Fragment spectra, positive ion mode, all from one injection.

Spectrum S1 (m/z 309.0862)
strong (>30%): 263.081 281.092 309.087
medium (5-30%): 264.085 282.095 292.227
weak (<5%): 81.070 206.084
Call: Likely Flazin, O=C(O)c1cc2c([nH]c3ccccc32)c(-c2ccc(CO)o2)n1 (C17H12N2O4, [M+H]+). Class: Harmala alkaloids. RT 3.3 min.
Structure candidates for C17H12N2O4 [M+H]+, most likely first: Flazin, O=C(O)c1cc2c([nH]c3ccccc32)c(-c2ccc(CO)o2)n1 (79%) | not listed (21%)
Assigned peaks: m/z 309.087 precursor | m/z 281.092 C16H13N2O3+ | m/z 263.081 C16H11N2O2+

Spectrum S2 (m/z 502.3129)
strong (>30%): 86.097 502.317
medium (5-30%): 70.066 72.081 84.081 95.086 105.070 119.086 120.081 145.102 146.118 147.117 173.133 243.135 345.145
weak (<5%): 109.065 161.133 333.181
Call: Low-mass fragments fit 173.133 C13H17+, 161.133 C12H17+, 147.117 C11H15+, 145.102 C11H13+, 119.086 C9H11+, 105.070 C8H9+, 95.086 C7H11+, 86.097 C5H12N+, 84.081 C5H10N+, 72.081 C4H10N+, 70.066 C4H8N+. Candidate ion formulas, none certain: C24H44N3O8+ (94% of fragment height). RT 3.3 min.

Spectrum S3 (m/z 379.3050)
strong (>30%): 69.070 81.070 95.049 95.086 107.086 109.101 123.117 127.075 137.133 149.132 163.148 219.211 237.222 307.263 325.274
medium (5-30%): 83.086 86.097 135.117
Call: Mass differences fit 3 H2O to 325.274. Low-mass fragments fit 163.148 C12H19+, 149.132 C11H17+, 137.133 C10H17+, 135.117 C10H15+, 123.117 C9H15+, 109.101 C8H13+, 107.086 C8H11+, 95.086 C7H11+, 86.097 C5H12N+, 83.086 C6H11+, 81.070 C6H9+, 69.070 C5H9+. RT 3.3 min.

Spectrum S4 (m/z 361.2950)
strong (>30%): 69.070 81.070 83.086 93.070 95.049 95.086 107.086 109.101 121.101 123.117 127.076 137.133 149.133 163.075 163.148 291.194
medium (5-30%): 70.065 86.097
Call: Low-mass fragments fit 163.148 C12H19+, 149.133 C11H17+, 137.133 C10H17+, 123.117 C9H15+, 121.101 C9H13+, 109.101 C8H13+, 107.086 C8H11+, 95.086 C7H11+, 93.070 C7H9+, 86.097 C5H12N+, 83.086 C6H11+, 81.070 C6H9+, 70.065 C4H8N+, 69.070 C5H9+. RT 3.3 min.

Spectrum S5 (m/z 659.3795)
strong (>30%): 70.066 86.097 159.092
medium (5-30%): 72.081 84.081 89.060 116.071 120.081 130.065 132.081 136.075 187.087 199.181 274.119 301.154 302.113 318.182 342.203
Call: Low-mass fragments fit 159.092 C10H11N2+, 132.081 C9H10N+, 130.065 C9H8N+, 116.071 C5H10NO2+, 89.060 C4H9O2+, 86.097 C5H12N+, 84.081 C5H10N+, 72.081 C4H10N+, 70.066 C4H8N+. RT 3.3 min.

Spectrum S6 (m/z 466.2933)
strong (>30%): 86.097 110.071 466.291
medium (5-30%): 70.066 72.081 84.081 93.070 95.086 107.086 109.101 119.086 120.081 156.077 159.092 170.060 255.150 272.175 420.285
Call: Low-mass fragments fit 159.092 C10H11N2+, 119.086 C9H11+, 109.101 C8H13+, 107.086 C8H11+, 95.086 C7H11+, 93.070 C7H9+, 86.097 C5H12N+, 84.081 C5H10N+, 72.081 C4H10N+, 70.066 C4H8N+. Candidate ion formulas, none certain: C24H40N3O6+ (100% of fragment height). RT 3.3 min.

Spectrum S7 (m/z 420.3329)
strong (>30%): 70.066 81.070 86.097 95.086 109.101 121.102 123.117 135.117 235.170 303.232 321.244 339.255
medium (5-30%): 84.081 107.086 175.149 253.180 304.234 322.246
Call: Low-mass fragments fit 135.117 C10H15+, 123.117 C9H15+, 121.102 C9H13+, 109.101 C8H13+, 107.086 C8H11+, 95.086 C7H11+, 86.097 C5H12N+, 84.081 C5H10N+, 81.070 C6H9+, 70.066 C4H8N+. Candidate ion formulas, none certain: C22H46NO6+ (79% of fragment height). RT 3.3 min.

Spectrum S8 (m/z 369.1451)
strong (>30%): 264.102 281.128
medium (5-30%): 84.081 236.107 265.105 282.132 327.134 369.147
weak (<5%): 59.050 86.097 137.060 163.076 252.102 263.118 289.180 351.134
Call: Likely formula C20H20N2O5 ([M+H]+, ion C20H21N2O5+). RT 3.3 min.
Structure candidates for C20H20N2O5 [M+H]+, most likely first: CC(=O)NC(CCCCN1C(=O)c2cccc3cccc(c23)C1=O)C(=O)O (in silico) (15%) | not listed (85%)
Assigned peaks: m/z 369.147 precursor | m/z 327.134 C18H19N2O4+ | m/z 281.128 C17H17N2O2+ | m/z 264.102 C17H14NO2+ | m/z 263.118 C17H15N2O+ | m/z 236.107 C16H14NO+ | m/z 84.081 C5H10N+

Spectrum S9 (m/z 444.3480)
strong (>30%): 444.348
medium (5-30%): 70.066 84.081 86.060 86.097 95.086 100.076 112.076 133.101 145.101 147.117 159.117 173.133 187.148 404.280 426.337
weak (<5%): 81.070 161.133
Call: Ion formula probably C28H46NO3+. RT 3.3 min.
Assigned peaks: m/z 444.348 precursor | m/z 426.337 C28H44NO2+ | m/z 187.148 C14H19+ | m/z 173.133 C13H17+ | m/z 161.133 C12H17+ | m/z 159.117 C12H15+ | m/z 147.117 C11H15+ | m/z 145.101 C11H13+ | m/z 133.101 C10H13+ | m/z 112.076 C6H10NO+ | m/z 100.076 C5H10NO+ | m/z 95.086 C7H11+ | m/z 86.097 C5H12N+ | m/z 86.060 C4H8NO+ | m/z 84.081 C5H10N+ | m/z 81.070 C6H9+ | m/z 70.066 C4H8N+

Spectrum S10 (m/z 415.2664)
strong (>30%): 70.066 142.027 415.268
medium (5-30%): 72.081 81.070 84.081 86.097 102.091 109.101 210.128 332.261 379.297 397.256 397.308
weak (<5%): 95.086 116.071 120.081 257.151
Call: Mass differences fit H2O to 397.256. Low-mass fragments fit 116.071 C5H10NO2+, 109.101 C8H13+, 95.086 C7H11+, 86.097 C5H12N+, 84.081 C5H10N+, 81.070 C6H9+, 72.081 C4H10N+, 70.066 C4H8N+. RT 3.3 min.

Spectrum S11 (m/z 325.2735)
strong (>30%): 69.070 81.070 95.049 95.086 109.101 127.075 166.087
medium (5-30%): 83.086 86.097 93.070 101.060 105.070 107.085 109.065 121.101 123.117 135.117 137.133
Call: Low-mass fragments fit 137.133 C10H17+, 135.117 C10H15+, 123.117 C9H15+, 121.101 C9H13+, 109.101 C8H13+, 107.085 C8H11+, 105.070 C8H9+, 95.086 C7H11+, 93.070 C7H9+, 86.097 C5H12N+, 83.086 C6H11+, 81.070 C6H9+, 69.070 C5H9+. RT 3.3 min.

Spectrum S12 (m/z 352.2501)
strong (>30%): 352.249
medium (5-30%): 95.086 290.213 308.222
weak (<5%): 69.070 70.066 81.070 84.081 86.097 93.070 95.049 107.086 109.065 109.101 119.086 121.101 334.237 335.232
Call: Ion formula probably C20H34NO4+. RT 3.4 min.
Assigned peaks: m/z 352.249 precursor | m/z 334.237 C20H32NO3+ | m/z 308.222 C18H30NO3+ | m/z 290.213 C18H28NO2+ | m/z 121.101 C9H13+ | m/z 119.086 C9H11+ | m/z 109.101 C8H13+ | m/z 109.065 C7H9O+ | m/z 107.086 C8H11+ | m/z 95.086 C7H11+ | m/z 95.049 C6H7O+ | m/z 93.070 C7H9+ | m/z 86.097 C5H12N+ | m/z 84.081 C5H10N+ | m/z 81.070 C6H9+ | m/z 70.066 C4H8N+ | m/z 69.070 C5H9+

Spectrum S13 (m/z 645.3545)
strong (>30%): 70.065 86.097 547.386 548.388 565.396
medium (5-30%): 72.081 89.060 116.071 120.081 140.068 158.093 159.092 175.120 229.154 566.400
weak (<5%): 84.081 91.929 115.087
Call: Mass differences fit SO3 to 565.396. Low-mass fragments fit 159.092 C10H11N2+, 116.071 C5H10NO2+, 89.060 C4H9O2+, 86.097 C5H12N+, 72.081 C4H10N+, 70.065 C4H8N+. RT 3.4 min.

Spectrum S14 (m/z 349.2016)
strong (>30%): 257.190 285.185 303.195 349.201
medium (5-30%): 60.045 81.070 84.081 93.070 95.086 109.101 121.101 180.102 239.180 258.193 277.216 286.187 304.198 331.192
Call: Mass differences fit H2O to 331.192, CH2O2 to 303.195, CH2O2 + H2O to 285.185. Low-mass fragments fit 121.101 C9H13+, 109.101 C8H13+, 95.086 C7H11+, 93.070 C7H9+, 84.081 C5H10N+, 81.070 C6H9+, 60.045 C2H6NO+. RT 3.4 min.

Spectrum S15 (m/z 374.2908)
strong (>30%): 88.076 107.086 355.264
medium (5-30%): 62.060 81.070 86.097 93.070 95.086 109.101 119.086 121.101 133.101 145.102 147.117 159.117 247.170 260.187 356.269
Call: Low-mass fragments fit 159.117 C12H15+, 147.117 C11H15+, 145.102 C11H13+, 133.101 C10H13+, 121.101 C9H13+, 119.086 C9H11+, 109.101 C8H13+, 107.086 C8H11+, 95.086 C7H11+, 93.070 C7H9+, 88.076 C4H10NO+, 86.097 C5H12N+, 81.070 C6H9+, 62.060 C2H8NO+. RT 3.4 min.

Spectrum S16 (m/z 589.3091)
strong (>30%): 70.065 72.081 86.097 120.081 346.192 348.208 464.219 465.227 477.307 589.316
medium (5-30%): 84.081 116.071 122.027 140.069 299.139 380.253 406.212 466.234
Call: Low-mass fragments fit 116.071 C5H10NO2+, 86.097 C5H12N+, 84.081 C5H10N+, 72.081 C4H10N+, 70.065 C4H8N+. RT 3.4 min.

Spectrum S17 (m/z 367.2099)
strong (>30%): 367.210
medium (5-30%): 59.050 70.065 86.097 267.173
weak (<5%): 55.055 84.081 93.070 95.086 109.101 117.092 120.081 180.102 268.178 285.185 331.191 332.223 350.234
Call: Low-mass fragments fit 117.092 C6H13O2+, 109.101 C8H13+, 95.086 C7H11+, 93.070 C7H9+, 86.097 C5H12N+, 84.081 C5H10N+, 70.065 C4H8N+, 59.050 C3H7O+, 55.055 C4H7+. RT 3.4 min.

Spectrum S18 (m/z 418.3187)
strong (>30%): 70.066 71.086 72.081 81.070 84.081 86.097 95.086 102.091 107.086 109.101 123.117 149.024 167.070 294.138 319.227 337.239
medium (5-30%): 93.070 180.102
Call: Low-mass fragments fit 123.117 C9H15+, 109.101 C8H13+, 107.086 C8H11+, 95.086 C7H11+, 93.070 C7H9+, 86.097 C5H12N+, 84.081 C5H10N+, 81.070 C6H9+, 72.081 C4H10N+, 71.086 C5H11+, 70.066 C4H8N+. Candidate ion formulas, none certain: C22H44NO6+ (95% of fragment height). RT 3.4 min.

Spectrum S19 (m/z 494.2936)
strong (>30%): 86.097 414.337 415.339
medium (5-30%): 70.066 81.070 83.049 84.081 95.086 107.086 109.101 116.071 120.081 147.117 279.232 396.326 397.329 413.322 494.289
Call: Likely formula C27H43NO5S ([M+H]+, ion C27H44NO5S+). A better scan would help confirm this. RT 3.4 min.
Assigned peaks: m/z 494.289 precursor | m/z 414.337 C27H44NO2+ | m/z 396.326 C27H42NO+ | m/z 279.232 C18H31O2+ | m/z 147.117 C11H15+ | m/z 116.071 C5H10NO2+ | m/z 109.101 C8H13+ | m/z 107.086 C8H11+ | m/z 95.086 C7H11+ | m/z 86.097 C5H12N+ | m/z 84.081 C5H10N+ | m/z 83.049 C5H7O+ | m/z 81.070 C6H9+ | m/z 70.066 C4H8N+

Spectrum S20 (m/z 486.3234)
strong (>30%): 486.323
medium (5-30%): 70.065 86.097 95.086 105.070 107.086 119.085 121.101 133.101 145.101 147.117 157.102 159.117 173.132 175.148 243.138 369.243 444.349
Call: Low-mass fragments fit 173.132 C13H17+, 159.117 C12H15+, 157.102 C12H13+, 147.117 C11H15+, 145.101 C11H13+, 133.101 C10H13+, 121.101 C9H13+, 119.085 C9H11+, 107.086 C8H11+, 105.070 C8H9+, 95.086 C7H11+, 86.097 C5H12N+, 70.065 C4H8N+. Candidate ion formulas, none certain: C29H44NO5+ (95% of fragment height). RT 3.4 min.

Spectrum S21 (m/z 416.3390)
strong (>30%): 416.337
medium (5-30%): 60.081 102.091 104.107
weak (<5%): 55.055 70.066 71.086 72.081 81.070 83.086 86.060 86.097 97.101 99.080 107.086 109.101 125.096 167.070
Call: Ion formula probably C23H46NO5+. RT 3.4 min.
Assigned peaks: m/z 416.337 precursor | m/z 167.070 C9H11O3+ | m/z 125.096 C8H13O+ | m/z 109.101 C8H13+ | m/z 107.086 C8H11+ | m/z 104.107 C5H14NO+ | m/z 102.091 C5H12NO+ | m/z 99.080 C6H11O+ | m/z 97.101 C7H13+ | m/z 86.097 C5H12N+ | m/z 86.060 C4H8NO+ | m/z 83.086 C6H11+ | m/z 81.070 C6H9+ | m/z 72.081 C4H10N+ | m/z 71.086 C5H11+ | m/z 70.066 C4H8N+ | m/z 60.081 C3H10N+ | m/z 55.055 C4H7+

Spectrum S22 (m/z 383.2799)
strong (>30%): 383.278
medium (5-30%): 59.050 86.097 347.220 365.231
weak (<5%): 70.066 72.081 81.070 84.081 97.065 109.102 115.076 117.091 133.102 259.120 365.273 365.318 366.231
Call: Low-mass fragments fit 133.102 C10H13+, 109.102 C8H13+, 86.097 C5H12N+, 84.081 C5H10N+, 81.070 C6H9+, 72.081 C4H10N+, 70.066 C4H8N+, 59.050 C3H7O+. RT 3.4 min.

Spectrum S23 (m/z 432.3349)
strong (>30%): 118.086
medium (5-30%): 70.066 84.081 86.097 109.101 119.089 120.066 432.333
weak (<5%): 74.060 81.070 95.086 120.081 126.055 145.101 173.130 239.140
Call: Low-mass fragments fit 118.086 C5H12NO2+, 109.101 C8H13+, 86.097 C5H12N+, 84.081 C5H10N+, 70.066 C4H8N+. RT 3.4 min.

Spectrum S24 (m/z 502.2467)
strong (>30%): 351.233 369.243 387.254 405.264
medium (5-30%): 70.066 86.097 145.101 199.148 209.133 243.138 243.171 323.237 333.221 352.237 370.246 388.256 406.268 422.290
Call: Ion formula probably C24H40NO8S+. This ion alone may not settle the call. RT 3.4 min.

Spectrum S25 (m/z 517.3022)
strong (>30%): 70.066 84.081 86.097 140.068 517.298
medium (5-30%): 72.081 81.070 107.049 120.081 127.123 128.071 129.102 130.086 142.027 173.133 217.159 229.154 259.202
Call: Low-mass fragments fit 173.133 C13H17+, 128.071 C6H10NO2+, 127.123 C7H15N2+, 86.097 C5H12N+, 84.081 C5H10N+, 81.070 C6H9+, 72.081 C4H10N+, 70.066 C4H8N+. RT 3.4 min.

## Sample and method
Organism or sample type: Mus musculus
MS platform: Q Exactive
Method: C18 UHPLC, Q Exactive, positive mode
Strain: C57BL/6N
Material: feces
Title: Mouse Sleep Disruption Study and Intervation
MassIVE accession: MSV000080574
